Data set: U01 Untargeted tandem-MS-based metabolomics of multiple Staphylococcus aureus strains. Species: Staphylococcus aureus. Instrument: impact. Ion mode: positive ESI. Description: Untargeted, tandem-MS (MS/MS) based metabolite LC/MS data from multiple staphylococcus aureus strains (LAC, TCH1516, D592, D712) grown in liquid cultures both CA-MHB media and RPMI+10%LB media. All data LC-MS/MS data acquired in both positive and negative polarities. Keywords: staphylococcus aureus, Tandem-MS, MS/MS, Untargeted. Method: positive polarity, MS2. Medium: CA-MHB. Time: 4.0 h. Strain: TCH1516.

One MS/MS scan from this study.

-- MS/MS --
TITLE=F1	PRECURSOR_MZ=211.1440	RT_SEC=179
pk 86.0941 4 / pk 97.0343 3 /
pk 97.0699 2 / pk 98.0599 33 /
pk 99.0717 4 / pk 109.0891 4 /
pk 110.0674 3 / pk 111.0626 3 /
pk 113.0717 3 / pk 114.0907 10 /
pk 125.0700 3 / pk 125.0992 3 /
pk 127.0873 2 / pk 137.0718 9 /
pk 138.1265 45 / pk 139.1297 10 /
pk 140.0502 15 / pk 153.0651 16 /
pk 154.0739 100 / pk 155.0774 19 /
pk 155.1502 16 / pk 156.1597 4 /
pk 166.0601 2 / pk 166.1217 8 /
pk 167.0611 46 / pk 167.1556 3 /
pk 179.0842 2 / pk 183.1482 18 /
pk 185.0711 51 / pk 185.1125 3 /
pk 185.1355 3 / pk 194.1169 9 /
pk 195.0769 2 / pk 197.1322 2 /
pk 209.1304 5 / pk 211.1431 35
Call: Mass differences fit CO to 183.1482. Main product ions: 183.1482 C10H19N2O+, 153.0651 C7H9N2O2+, 138.1265 C9H16N+, 98.0599 C5H8NO+. Tentatively Cyclo(proline-leucine), CC(C)CC1NC(=O)C2CCCN2C1=O or a related isomer (C11H18N2O2, [M+H]+). Class: Carboxylic acids and derivatives.
Candidates for C11H18N2O2 [M+H]+, with the chance of each: Cyclo(proline-leucine), CC(C)CC1NC(=O)C2CCCN2C1=O (0.44) | not listed (0.56)
